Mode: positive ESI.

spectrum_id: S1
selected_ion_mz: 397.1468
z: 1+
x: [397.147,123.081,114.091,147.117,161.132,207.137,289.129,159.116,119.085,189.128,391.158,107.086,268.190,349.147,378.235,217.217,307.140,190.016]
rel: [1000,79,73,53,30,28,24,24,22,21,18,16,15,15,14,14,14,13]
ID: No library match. No confident formula. Low-mass fragments fit 161.132 C12H17+, 147.117 C11H15+, 123.081 C8H11O+, 119.085 C9H11+, 114.091 C6H12NO+, 107.086 C8H11+. RT = 1.6 min

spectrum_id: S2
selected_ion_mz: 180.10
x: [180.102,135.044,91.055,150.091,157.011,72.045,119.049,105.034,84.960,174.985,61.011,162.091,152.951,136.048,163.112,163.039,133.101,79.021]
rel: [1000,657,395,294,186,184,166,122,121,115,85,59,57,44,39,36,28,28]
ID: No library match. No confident formula. Low-mass fragments fit 150.091 C9H12NO+, 72.045 C3H6NO+. RT = 1.5 min

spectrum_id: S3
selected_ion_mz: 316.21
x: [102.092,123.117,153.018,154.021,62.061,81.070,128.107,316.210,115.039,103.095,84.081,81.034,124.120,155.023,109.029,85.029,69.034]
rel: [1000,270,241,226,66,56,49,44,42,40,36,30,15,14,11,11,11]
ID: Best ion formula, uncertain: C19H27N2O2+. The selected precursor is its M+1 isotope peak. RT = 1.5 min

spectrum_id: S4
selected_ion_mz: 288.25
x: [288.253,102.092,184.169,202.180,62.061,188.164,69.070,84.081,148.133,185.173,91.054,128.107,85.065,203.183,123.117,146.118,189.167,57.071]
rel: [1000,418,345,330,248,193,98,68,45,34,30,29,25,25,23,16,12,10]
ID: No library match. No confident formula. Low-mass fragments fit 85.065 C5H9O+, 84.081 C5H10N+, 69.070 C5H9+, 62.061 C2H8NO+. RT = 1.5 min

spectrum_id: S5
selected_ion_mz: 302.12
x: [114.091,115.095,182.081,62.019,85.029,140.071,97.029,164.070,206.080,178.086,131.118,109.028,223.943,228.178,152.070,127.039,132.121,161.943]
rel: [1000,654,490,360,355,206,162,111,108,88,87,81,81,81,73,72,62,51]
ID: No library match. No confident formula. Low-mass fragments fit 152.070 C8H10NO2+, 140.071 C7H10NO2+, 114.091 C6H12NO+, 109.028 C6H5O2+, 97.029 C5H5O2+, 85.029 C4H5O2+. RT = 1.5 min

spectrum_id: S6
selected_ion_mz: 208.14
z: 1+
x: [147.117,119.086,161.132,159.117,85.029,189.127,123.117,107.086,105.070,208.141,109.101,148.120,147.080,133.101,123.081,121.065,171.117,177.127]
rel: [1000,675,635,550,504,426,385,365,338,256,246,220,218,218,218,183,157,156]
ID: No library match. No confident formula. RT = 1.6 min

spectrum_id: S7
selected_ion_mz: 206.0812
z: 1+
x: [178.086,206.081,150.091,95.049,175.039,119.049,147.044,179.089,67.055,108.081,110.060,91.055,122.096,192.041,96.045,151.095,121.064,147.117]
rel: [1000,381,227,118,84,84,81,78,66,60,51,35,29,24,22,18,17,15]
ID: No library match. No confident formula. Low-mass fragments fit 150.091 C9H12NO+, 110.060 C6H8NO+, 108.081 C7H10N+, 95.049 C6H7O+, 67.055 C5H7+. RT = 1.5 min

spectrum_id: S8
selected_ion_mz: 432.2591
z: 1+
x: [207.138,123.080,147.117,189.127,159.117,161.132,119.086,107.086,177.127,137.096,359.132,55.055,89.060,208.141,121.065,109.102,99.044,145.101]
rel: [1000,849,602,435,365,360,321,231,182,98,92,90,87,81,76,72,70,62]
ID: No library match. No confident formula. Low-mass fragments fit 161.132 C12H17+, 159.117 C12H15+, 147.117 C11H15+, 145.101 C11H13+, 137.096 C9H13O+, 123.080 C8H11O+, 121.065 C8H9O+, 119.086 C9H11+, 109.102 C8H13+, 107.086 C8H11+, 99.044 C5H7O2+, 89.060 C4H9O2+. RT = 1.6 min

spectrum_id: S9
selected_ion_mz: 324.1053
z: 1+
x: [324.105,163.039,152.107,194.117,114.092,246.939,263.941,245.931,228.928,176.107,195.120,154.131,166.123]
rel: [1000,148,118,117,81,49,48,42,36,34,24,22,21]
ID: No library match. No confident formula. Low-mass fragments fit 166.123 C10H16NO+, 152.107 C9H14NO+, 114.092 C6H12NO+. RT = 1.5 min

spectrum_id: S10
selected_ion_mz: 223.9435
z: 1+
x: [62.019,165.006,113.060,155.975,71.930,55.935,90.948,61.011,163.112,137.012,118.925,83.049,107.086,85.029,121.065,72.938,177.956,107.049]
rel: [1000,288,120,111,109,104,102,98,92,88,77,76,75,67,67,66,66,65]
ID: Reads as inorganic or metal-containing ion. This scan alone may not settle the call. RT = 1.5 min

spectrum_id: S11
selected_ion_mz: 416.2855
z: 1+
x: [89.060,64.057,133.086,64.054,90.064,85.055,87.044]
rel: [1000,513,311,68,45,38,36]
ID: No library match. No confident formula. Low-mass fragments fit 89.060 C4H9O2+. RT = 1.5 min

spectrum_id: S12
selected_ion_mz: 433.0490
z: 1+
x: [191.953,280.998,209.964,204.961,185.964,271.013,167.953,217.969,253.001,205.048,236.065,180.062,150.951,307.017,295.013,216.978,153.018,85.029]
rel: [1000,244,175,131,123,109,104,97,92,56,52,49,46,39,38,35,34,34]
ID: Reads as inorganic or metal-containing ion. RT = 1.5 min

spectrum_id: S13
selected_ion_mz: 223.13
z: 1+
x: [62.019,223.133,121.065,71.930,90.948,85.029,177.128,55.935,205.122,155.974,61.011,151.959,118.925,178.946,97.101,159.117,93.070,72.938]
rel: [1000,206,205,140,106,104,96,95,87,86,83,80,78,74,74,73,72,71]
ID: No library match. No confident formula. Low-mass fragments fit 97.101 C7H13+, 85.029 C4H5O2+. RT = 1.5 min

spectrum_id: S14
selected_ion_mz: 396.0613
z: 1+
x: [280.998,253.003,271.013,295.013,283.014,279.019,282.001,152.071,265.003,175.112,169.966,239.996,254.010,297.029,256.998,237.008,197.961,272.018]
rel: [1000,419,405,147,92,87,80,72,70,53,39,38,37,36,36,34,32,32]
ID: Reads as iron adduct ion (FeC15H20N2O7+). RT = 1.5 min

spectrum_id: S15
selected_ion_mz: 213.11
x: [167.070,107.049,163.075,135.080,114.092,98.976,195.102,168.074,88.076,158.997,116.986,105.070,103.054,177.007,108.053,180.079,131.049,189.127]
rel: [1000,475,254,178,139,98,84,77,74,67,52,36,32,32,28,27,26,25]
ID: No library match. No confident formula. Low-mass fragments fit 88.076 C4H10NO+. RT = 1.6 min

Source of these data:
Organism or sample type: Euphorbiaceae
MS platform: Q-Exactive Plus
Preparation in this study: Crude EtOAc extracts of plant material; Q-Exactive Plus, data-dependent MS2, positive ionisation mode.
Setting: New Caledonia
Material: plant crude extract
Extract: ethyl acetate
Method: Q-Exactive Plus, ddMS2, positive mode
Title: New Caledonian Euphorbiaceae part1
Repository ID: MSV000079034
